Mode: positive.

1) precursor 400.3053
# dominant (over 50%)
271.1540 [C14H23O5+]
# intermediate (10 to 50%)
165.0914 [C10H13O2+] 121.0647 [C8H9O+] 340.2562 199.0726 133.0862 382.3198 209.1182 341.2579 238.2242
ID: Best ion formula, uncertain: C22H42NO5+. This scan alone may not settle the call. RT = 376 s

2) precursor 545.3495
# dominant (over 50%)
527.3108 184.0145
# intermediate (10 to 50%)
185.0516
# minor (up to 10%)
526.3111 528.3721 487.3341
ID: Best ion formula, uncertain: C31H50N2O4P+. Another ion of the same compound would help confirm this. RT = 379 s

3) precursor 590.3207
# dominant (over 50%)
146.9819 [C2H5NaO4P+] 531.2482 [C27H41NaO7P+ (C3H9N lost)] 407.2558
# intermediate (10 to 50%)
385.2740 [C25H37O3+]
# minor (up to 10%)
590.3231 [precursor]
ID: Probably LPC 22:6, C30H50NO7P, as [M+Na]+. RT = 381 s

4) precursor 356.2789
# dominant (over 50%)
227.1279 [C12H19O4+] 165.0912 [C10H13O2+]
# intermediate (10 to 50%)
121.0649 [C8H9O+] 286.0097 133.0860
# minor (up to 10%)
267.9996 116.0706 285.0093 209.1178 117.0736
ID: Tentatively CC(C)(C)CC(C)(C)c1ccc(OCCOCCOCCO)cc1 (C20H34O4, [M+NH4]+). RT = 385 s.
Ranked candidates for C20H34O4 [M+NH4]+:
CC(C)(C)CC(C)(C)c1ccc(OCCOCCOCCO)cc1, p=0.69
CCCCCC(C)(C)c1ccc(OCCOCCOCCO)cc1, p=0.03
not listed, p=0.28

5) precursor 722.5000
# dominant (over 50%)
133.0860 [C6H13O3+] 291.2320 [C19H31O2+]
# intermediate (10 to 50%)
247.2057 [C17H27O+] 177.1122 [C8H17O4+] 165.0909 [C10H13O2+] 121.0647 [C8H9O+] 147.0803 [C10H11O+]
# minor (up to 10%)
273.2210 [C19H29O+] 335.2570 [C21H35O3+] 131.0706 [C6H11O3+]
ID: Tentatively CCCCCCCCCc1ccc(OCCOCCOCCOCCOCCOCCOCCOCCOCCOCCOCCO)cc1 or a related isomer (C37H68O12, [M+NH4]+). RT = 386 s.
Ranked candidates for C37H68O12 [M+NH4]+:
CCCCCCCCCc1ccc(OCCOCCOCCOCCOCCOCCOCCOCCOCCOCCOCCO)cc1, p=0.39
CCCCCCC(C)(C)c1ccc(OCCOCCOCCOCCOCCOCCOCCOCCOCCOCCOCCO)cc1, p=0.05
CCC(C)CCC(CC)c1ccc(OCCOCCOCCOCCOCCOCCOCCOCCOCCOCCOCCO)cc1, p=0.05
CCCCCC(C)(CC)c1ccc(OCCOCCOCCOCCOCCOCCOCCOCCOCCOCCOCCO)cc1, p=0.04
not listed, p=0.47

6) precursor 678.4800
# dominant (over 50%)
133.0859 [C6H13O3+] 291.2320 [C19H31O2+]
# intermediate (10 to 50%)
247.2057 [C17H27O+] 177.1122 [C8H17O4+] 165.0911 [C10H13O2+] 335.2578 [C21H35O3+] 121.0648 [C8H9O+] 209.1174 [C12H17O3+]
# minor (up to 10%)
131.0703 [C6H11O3+] 273.2214 [C19H29O+]
ID: Tentatively CCCCCCCCCc1ccc(OCCOCCOCCOCCOCCOCCOCCOCCOCCOCCO)cc1 or a related isomer (C35H64O11, [M+NH4]+). RT = 387 s.
Ranked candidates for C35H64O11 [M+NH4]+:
CCCCCCCCCc1ccc(OCCOCCOCCOCCOCCOCCOCCOCCOCCOCCO)cc1, p=0.34
CC(C)CC(C)CC(C)c1ccc(OCCOCCOCCOCCOCCOCCOCCOCCOCCOCCO)cc1, p=0.06
CCC(C)CCC(CC)c1ccc(OCCOCCOCCOCCOCCOCCOCCOCCOCCOCCO)cc1, p=0.06
CCCCCCC(C)(C)c1ccc(OCCOCCOCCOCCOCCOCCOCCOCCOCCOCCO)cc1, p=0.04
CC(C)CCCCCCc1ccc(OCCOCCOCCOCCOCCOCCOCCOCCOCCOCCO)cc1, p=0.03
not listed, p=0.47

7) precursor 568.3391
# dominant (over 50%)
184.0733 [C5H15NO4P+]
# intermediate (10 to 50%)
104.1068 [C5H14NO+] 568.3396 [precursor]
# minor (up to 10%)
550.3293 [C30H49NO6P+ (H2O lost)]
ID: Probably LPC 22:6, C30H50NO7P, as [M+H]+. RT = 390 s

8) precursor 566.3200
# dominant (over 50%)
507.2490 [C25H41NaO7P+ (C3H9N lost)]
# intermediate (10 to 50%)
146.9820 [C2H5NaO4P+] 566.3224 [precursor] 383.2559 361.2741 [C23H37O3+]
ID: Probably LPC 20:4, C28H50NO7P, as [M+Na]+. RT = 391 s

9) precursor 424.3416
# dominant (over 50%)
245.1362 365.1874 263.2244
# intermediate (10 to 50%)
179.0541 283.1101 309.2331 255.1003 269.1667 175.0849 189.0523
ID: Best ion formula, uncertain: C25H46NO4+. This scan alone may not settle the call. Some main peaks are unassigned, so the spectrum may be mixed. RT = 396 s

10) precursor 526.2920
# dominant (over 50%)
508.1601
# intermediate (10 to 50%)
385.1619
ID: Best ion formula, uncertain: C30H36N7O2+. This scan alone may not settle the call. Some main peaks are unassigned, so the spectrum may be mixed. RT = 403 s

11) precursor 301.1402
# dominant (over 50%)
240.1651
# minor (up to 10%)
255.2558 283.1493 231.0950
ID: Composition C16H22NaO4+; not identified further. Another ion of the same compound would help confirm this. RT = 406 s

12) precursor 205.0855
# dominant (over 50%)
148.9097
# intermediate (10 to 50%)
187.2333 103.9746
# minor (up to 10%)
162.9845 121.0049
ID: Best ion formula, uncertain: C12H13O3+. This scan alone may not settle the call. Some main peaks are unassigned, so the spectrum may be mixed. RT = 416 s

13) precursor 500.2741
# dominant (over 50%)
457.2328 [C21H39NaO7P+ (C2H5N lost)]
# intermediate (10 to 50%)
439.2223 [C21H37NaO6P+ (C2H7NO lost)]
# minor (up to 10%)
337.2741 [C21H37O3+]
ID: Tentatively the lipid LPE 18:2 (C23H44NO7P, [M+Na]+). RT = 421 s

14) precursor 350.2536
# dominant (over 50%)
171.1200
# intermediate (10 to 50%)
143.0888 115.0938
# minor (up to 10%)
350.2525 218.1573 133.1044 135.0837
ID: Ranked ion formulas (unconfirmed): C18H40NOS2+ (83% of fragment height). RT = 425 s

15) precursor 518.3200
# dominant (over 50%)
459.2484 [C21H41NaO7P+ (C3H9N lost)] 146.9819 [C2H5NaO4P+]
# intermediate (10 to 50%)
518.3224 [precursor] 313.2739 [C19H37O3+]
ID: Tentatively the lipid LPC 16:0 (C24H50NO7P, [M+Na]+). RT = 431 s

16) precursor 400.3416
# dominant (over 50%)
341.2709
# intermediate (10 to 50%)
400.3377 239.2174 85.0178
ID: Composition C23H46NO4+; not identified further. RT = 432 s

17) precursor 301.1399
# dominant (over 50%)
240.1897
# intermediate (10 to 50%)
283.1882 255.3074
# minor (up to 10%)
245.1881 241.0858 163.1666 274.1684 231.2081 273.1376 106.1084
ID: Composition C16H22NaO4+; not identified further. Another ion of the same compound would help confirm this. RT = 435 s

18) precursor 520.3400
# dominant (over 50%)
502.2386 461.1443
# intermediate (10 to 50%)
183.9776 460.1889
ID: Composition C26H51NO7P+; not identified further. This scan alone may not settle the call. Some main peaks are unassigned, so the spectrum may be mixed. RT = 439 s

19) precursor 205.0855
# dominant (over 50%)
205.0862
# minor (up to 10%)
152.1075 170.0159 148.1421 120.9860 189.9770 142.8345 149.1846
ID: Best ion formula, uncertain: C12H13O3+. This scan alone may not settle the call. RT = 441 s

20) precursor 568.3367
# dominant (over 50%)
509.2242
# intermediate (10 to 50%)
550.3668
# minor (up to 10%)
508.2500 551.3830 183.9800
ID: Composition C28H52NNaO7P+; not identified further. This scan alone may not settle the call. Some main peaks are unassigned, so the spectrum may be mixed. RT = 445 s

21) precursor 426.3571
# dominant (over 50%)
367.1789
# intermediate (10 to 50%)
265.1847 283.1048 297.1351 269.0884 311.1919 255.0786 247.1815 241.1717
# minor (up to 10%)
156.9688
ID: Best ion formula, uncertain: C25H48NO4+. This scan alone may not settle the call. Some main peaks are unassigned, so the spectrum may be mixed. RT = 447 s

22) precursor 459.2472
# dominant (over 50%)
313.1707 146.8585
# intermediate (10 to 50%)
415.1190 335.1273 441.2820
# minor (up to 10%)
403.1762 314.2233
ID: Best ion formula, uncertain: C21H41NaO7P+. This scan alone may not settle the call. RT = 454 s

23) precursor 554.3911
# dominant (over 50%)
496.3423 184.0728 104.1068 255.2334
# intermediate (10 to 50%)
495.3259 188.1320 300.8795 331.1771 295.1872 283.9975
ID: Best ion formula, uncertain: C26H57N3O7P+. This scan alone may not settle the call. RT = 459 s

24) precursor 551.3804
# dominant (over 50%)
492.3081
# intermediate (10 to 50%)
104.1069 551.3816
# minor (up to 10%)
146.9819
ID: Mass differences fit C3H9N to 492.3081. Small ions: 104.1069 C5H14NO+. RT = 461 s

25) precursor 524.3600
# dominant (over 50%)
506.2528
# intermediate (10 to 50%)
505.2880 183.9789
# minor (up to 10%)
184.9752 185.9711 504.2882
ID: Best ion formula, uncertain: C26H53NO7P+. The selected precursor is its M+2 isotope peak. RT = 466 s

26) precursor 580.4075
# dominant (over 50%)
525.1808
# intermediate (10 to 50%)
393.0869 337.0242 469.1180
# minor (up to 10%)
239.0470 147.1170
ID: Best ion formula, uncertain: C28H59N3O7P+. This scan alone may not settle the call. Some main peaks are unassigned, so the spectrum may be mixed. RT = 468 s

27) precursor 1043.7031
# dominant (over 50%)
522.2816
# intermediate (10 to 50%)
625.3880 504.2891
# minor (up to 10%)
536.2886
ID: Composition C52H105N2O14P2+; not identified further. This scan alone may not settle the call. Some main peaks are unassigned, so the spectrum may be mixed. RT = 469 s

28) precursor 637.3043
# dominant (over 50%)
581.2432 [C29H43O8P2+ (C4H8 lost)]
# intermediate (10 to 50%)
525.1804 [C25H35O8P2+] 393.0867 [C15H23O8P2+] 637.3062 [precursor]
# minor (up to 10%)
337.0239 [C11H15O8P2+]
ID: Best ion formula, uncertain: C33H51O8P2+. Another ion of the same compound would help confirm this. RT = 470 s

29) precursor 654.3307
# dominant (over 50%)
581.2438 [C29H43O8P2+ (C4H11N lost)]
# intermediate (10 to 50%)
637.3070 [C33H51O8P2+ (NH3 lost)] 525.1797 [C25H35O8P2+] 184.0736 [C5H15NO4P+] 393.0832
# minor (up to 10%)
654.3376 [precursor] 598.2679 [C29H46NO8P2+ (C4H8 lost)] 369.1847 413.0356 542.2134
ID: Best ion formula, uncertain: C33H54NO8P2+. RT = 470 s.
Ranked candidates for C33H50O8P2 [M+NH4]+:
CC(C)(C)c1ccc(OP2(=O)OCC3(CO2)COP(=O)(Oc2ccc(C(C)(C)C)cc2C(C)(C)C)OC3)c(C(C)(C)C)c1, p=0.33
not listed, p=0.67

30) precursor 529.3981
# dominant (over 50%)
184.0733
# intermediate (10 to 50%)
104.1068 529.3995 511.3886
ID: Ranked ion formulas (unconfirmed): C25H58N2O7P+ (100% of fragment height). Mass differences fit H2O to 511.3886. Small ions: 104.1068 C5H14NO+. RT = 472 s

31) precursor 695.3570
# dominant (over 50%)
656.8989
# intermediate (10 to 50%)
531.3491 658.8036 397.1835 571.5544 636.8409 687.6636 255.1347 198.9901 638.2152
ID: Best ion formula, uncertain: C35H57N2O8P2+. Another ion of the same compound would help confirm this. Some main peaks are unassigned, so the spectrum may be mixed. RT = 481 s

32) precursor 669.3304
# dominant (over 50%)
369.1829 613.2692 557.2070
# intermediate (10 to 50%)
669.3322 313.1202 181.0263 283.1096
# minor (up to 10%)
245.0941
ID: Ranked ion formulas (unconfirmed): C34H55O9P2+ (100% of fragment height). Mass differences fit C4H8 to 613.2692. RT = 488 s

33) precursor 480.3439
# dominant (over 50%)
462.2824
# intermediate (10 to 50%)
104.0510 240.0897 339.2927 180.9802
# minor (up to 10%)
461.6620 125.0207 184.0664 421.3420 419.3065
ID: Best ion formula, uncertain: C24H51NO6P+. This scan alone may not settle the call. Some main peaks are unassigned, so the spectrum may be mixed. RT = 489 s

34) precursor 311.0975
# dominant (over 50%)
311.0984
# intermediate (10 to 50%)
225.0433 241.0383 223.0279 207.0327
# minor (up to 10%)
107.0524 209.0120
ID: Likely siloxane background ion. RT = 491 s

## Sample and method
Sample origin: Homo sapiens
Instrument: LTQ Velos ETD
Material: blood plasma
Method: LC-MS/MS lipidomics, positive mode
Clinical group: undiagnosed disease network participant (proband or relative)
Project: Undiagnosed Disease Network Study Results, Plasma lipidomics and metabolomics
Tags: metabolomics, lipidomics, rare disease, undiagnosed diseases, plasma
